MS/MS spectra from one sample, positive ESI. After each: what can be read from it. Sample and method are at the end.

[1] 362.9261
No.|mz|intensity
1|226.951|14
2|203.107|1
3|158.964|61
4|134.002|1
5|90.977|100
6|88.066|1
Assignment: Likely salt cluster ion: C5H5O10Na6+. RT = 7.4 min

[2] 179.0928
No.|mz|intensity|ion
1|179.093|19|C8H11N4O+ precursor
2|164.118|6|
3|163.097|8|
4|162.102|15|
5|161.082|10|C8H9N4+
6|155.974|8|
7|139.988|8|
8|139.098|19|
9|138.102|32|
10|138.086|7|
11|137.106|9|
12|137.082|100|C6H9N4+
13|136.087|28|C7H10N3+
14|123.092|8|C7H11N2+
15|122.071|14|C6H8N3+
16|121.076|8|C7H9N2+
17|120.056|8|C6H6N3+
18|116.972|19|
19|112.087|19|C5H10N3+
20|111.968|8|
21|111.092|12|C6H11N2+
22|110.072|22|C5H8N3+
23|109.076|9|C6H9N2+
24|97.076|18|C5H9N2+
25|96.056|10|C4H6N3+
26|95.061|30|C5H7N2+
27|83.061|6|C4H7N2+
28|81.045|7|C4H5N2+
Assignment: Likely formula C8H10N4O ([M+H]+, ion C8H11N4O+). RT = 7.4 min

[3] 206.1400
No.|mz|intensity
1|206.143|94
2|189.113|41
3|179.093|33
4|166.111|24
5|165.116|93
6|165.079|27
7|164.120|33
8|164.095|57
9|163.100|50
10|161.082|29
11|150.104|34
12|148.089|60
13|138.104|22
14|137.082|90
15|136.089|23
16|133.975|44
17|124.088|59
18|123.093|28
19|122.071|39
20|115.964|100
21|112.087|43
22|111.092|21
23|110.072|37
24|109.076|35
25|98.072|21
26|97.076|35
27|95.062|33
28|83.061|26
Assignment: Losses from the precursor: NH3 to 189.113, C2H7N to 161.082. Small ions: 122.071 C6H8N3+, 112.087 C5H10N3+, 111.092 C6H11N2+, 109.076 C6H9N2+, 97.076 C5H9N2+, 83.061 C4H7N2+. No confident formula. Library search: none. RT = 7.4 min

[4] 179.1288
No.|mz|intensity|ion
1|179.129|43|C9H15N4+ precursor
2|163.097|9|
3|162.102|17|C9H12N3+
4|161.082|10|
5|155.974|7|
6|139.988|8|
7|139.098|19|C6H11N4+
8|139.061|7|
9|138.102|35|C7H12N3+
10|138.086|8|
11|137.107|10|C8H13N2+
12|137.082|100|C6H9N4+
13|136.087|33|C7H10N3+
14|123.092|9|C7H11N2+
15|122.071|17|C6H8N3+
16|121.076|9|C7H9N2+
17|120.056|8|C6H6N3+
18|116.972|20|
19|112.087|19|C5H10N3+
20|111.969|10|
21|111.092|12|C6H11N2+
22|110.072|25|C5H8N3+
23|109.076|9|C6H9N2+
24|98.072|7|C4H8N3+
25|97.076|21|C5H9N2+
26|96.056|11|C4H6N3+
27|95.061|30|C5H7N2+
28|83.061|7|C4H7N2+
Assignment: Composition C9H15N4+; not identified further. This scan alone may not settle the call. RT = 7.4 min

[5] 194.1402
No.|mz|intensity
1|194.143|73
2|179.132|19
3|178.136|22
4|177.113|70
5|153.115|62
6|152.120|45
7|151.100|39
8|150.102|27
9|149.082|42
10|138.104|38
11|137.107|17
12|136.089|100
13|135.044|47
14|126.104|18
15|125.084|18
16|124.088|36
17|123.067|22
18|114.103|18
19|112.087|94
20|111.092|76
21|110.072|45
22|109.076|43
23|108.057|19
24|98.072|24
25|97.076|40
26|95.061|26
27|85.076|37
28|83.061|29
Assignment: Losses from the precursor: NH3 to 177.113, C2H7N to 149.082. Small ions: 150.102 C8H12N3+, 137.107 C8H13N2+, 123.067 C5H7N4+, 114.103 C5H12N3+, 112.087 C5H10N3+, 111.092 C6H11N2+, 109.076 C6H9N2+, 97.076 C5H9N2+, 95.061 C5H7N2+, 85.076 C4H9N2+, 83.061 C4H7N2+. No confident formula. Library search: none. RT = 7.4 min

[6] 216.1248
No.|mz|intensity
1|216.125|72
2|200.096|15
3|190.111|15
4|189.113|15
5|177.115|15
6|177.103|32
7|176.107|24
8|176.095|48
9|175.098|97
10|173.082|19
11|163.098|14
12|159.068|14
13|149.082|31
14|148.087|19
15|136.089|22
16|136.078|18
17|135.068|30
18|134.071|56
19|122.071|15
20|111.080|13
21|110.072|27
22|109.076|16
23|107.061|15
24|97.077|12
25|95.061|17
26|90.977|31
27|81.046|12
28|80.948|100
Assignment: Composition C11H14N5+; not identified further. Another ion of the same compound would help confirm this. RT = 7.4 min

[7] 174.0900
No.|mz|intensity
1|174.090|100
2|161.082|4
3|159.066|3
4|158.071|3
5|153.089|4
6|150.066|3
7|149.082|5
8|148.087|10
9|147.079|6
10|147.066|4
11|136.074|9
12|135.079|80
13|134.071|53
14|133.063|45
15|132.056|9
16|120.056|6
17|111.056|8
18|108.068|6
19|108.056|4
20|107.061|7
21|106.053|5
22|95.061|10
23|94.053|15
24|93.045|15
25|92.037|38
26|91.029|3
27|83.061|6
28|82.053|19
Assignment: Small ions: 147.066 C7H7N4+, 134.071 C7H8N3+, 132.056 C7H6N3+, 120.056 C6H6N3+, 107.061 C6H7N2+. No confident formula. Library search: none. RT = 7.5 min

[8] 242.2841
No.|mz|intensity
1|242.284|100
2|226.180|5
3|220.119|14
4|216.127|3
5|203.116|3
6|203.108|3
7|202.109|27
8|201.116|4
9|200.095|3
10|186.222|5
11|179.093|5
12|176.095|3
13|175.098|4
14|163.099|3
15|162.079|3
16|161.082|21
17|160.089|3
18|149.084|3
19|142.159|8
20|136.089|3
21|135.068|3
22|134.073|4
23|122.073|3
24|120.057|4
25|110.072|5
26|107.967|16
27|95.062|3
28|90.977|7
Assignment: Best ion formula, uncertain: C16H36N+. RT = 7.5 min

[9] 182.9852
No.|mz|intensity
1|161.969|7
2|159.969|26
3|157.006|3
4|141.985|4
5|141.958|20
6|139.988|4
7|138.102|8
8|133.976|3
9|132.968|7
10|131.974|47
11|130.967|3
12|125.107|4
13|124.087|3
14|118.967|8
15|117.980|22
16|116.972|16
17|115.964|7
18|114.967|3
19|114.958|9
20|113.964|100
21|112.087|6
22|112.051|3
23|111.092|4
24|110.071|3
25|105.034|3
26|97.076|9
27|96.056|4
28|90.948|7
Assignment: Reads as inorganic or metal-containing ion. RT = 7.5 min

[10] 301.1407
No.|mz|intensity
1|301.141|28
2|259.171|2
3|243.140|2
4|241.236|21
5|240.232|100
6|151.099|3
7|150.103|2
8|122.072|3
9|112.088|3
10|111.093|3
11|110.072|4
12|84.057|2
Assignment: Composition C16H22NaO4+; not identified further. Another ion of the same compound would help confirm this. Much of the strong signal is not assigned to this ion. RT = 7.5 min

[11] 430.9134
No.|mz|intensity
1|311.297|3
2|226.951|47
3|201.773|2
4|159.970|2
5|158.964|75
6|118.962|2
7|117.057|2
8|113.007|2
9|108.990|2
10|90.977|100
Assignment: Likely salt cluster ion: C6H6O12Na7+. RT = 7.5 min

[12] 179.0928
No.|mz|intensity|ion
1|179.093|20|C8H11N4O+ precursor
2|163.097|7|
3|162.102|12|
4|161.082|9|C8H9N4+
5|155.974|6|
6|139.988|7|
7|139.098|16|
8|138.102|26|
9|138.086|7|
10|138.067|5|C6H8N3O+
11|137.107|6|
12|137.082|100|C6H9N4+
13|136.087|23|C7H10N3+
14|123.092|6|C7H11N2+
15|122.071|13|C6H8N3+
16|121.076|7|C7H9N2+
17|120.056|7|C6H6N3+
18|116.972|16|
19|112.087|16|C5H10N3+
20|111.969|7|
21|111.092|12|C6H11N2+
22|110.072|20|C5H8N3+
23|109.076|5|C6H9N2+
24|97.076|16|C5H9N2+
25|96.056|10|C4H6N3+
26|95.061|28|C5H7N2+
27|83.061|6|C4H7N2+
28|81.045|7|C4H5N2+
Assignment: Likely formula C8H10N4O ([M+H]+, ion C8H11N4O+). RT = 7.5 min

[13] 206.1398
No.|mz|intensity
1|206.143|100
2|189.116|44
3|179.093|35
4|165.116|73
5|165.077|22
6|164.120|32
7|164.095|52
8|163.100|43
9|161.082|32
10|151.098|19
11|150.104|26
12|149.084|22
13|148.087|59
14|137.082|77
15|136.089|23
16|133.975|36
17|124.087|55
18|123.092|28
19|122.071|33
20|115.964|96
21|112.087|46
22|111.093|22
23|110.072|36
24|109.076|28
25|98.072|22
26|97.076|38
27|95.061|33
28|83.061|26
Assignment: Losses from the precursor: C2H7N to 161.082. Small ions: 151.098 C7H11N4+, 148.087 C8H10N3+, 124.087 C6H10N3+, 123.092 C7H11N2+, 122.071 C6H8N3+, 112.087 C5H10N3+, 110.072 C5H8N3+, 109.076 C6H9N2+, 97.076 C5H9N2+, 95.061 C5H7N2+, 83.061 C4H7N2+. No confident formula. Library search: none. RT = 7.5 min

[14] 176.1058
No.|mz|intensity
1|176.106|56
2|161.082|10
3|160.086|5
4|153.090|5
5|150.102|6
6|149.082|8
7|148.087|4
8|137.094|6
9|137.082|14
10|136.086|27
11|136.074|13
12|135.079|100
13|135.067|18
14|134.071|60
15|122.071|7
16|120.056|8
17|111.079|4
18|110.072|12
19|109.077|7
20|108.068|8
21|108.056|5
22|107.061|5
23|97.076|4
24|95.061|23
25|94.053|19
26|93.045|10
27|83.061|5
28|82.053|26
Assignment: Small ions: 160.086 C9H10N3+, 136.086 C7H10N3+, 135.067 C6H7N4+, 134.071 C7H8N3+, 122.071 C6H8N3+, 120.056 C6H6N3+, 110.072 C5H8N3+, 109.077 C6H9N2+. No confident formula. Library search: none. RT = 7.6 min

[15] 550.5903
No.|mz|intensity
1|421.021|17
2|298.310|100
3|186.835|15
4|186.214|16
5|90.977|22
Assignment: Formula candidates: C37H76NO+ (37% of fragment height). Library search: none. RT = 7.6 min

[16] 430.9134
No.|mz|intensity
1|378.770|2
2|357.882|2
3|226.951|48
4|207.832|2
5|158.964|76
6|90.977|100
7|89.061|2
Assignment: Likely salt cluster ion: C6H6O12Na7+. RT = 7.6 min

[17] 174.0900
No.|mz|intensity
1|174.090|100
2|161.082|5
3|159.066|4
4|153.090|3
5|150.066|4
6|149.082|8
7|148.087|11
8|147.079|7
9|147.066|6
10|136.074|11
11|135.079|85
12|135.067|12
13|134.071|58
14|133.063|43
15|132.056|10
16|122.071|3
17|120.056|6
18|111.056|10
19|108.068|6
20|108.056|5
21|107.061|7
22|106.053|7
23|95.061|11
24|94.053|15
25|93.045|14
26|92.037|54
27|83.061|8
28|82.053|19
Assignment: Small ions: 134.071 C7H8N3+, 132.056 C7H6N3+, 120.056 C6H6N3+, 107.061 C6H7N2+. No confident formula. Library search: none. RT = 7.6 min

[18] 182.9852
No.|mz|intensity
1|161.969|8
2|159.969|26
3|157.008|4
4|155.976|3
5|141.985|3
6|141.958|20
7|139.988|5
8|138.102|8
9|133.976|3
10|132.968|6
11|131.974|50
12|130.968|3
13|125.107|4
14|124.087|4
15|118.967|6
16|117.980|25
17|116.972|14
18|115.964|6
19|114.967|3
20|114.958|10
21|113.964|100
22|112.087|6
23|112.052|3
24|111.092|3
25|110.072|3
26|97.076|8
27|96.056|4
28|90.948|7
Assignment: Reads as inorganic or metal-containing ion. RT = 7.6 min

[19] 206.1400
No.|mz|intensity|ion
1|206.140|100|C10H16N5+ precursor
2|189.113|45|C10H13N4+
3|179.092|26|
4|165.113|71|C8H13N4+
5|165.079|19|
6|164.120|36|
7|164.095|48|
8|163.097|34|C8H11N4+
9|161.082|27|C8H9N4+
10|150.102|24|C8H12N3+
11|149.084|20|
12|148.087|48|C8H10N3+
13|137.082|64|C6H9N4+
14|136.087|22|C7H10N3+
15|133.975|29|
16|124.087|45|C6H10N3+
17|123.093|27|
18|122.071|32|C6H8N3+
19|115.964|78|
20|113.964|20|
21|112.087|52|C5H10N3+
22|111.092|26|C6H11N2+
23|110.072|33|C5H8N3+
24|109.076|29|C6H9N2+
25|98.072|17|C4H8N3+
26|97.076|31|C5H9N2+
27|95.061|28|C5H7N2+
28|83.061|21|C4H7N2+
Assignment: Best ion formula, uncertain: C10H16N5+. RT = 7.6 min

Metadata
Source: Homo sapiens
Mass spectrometer: Q Exactive
Study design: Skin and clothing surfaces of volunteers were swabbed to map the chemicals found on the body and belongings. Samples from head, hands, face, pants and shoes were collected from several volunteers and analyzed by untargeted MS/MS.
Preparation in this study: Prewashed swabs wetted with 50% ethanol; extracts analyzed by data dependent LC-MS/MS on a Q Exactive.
Run details: extract: 50% ethanol swab; material: skin and surface swab
Title: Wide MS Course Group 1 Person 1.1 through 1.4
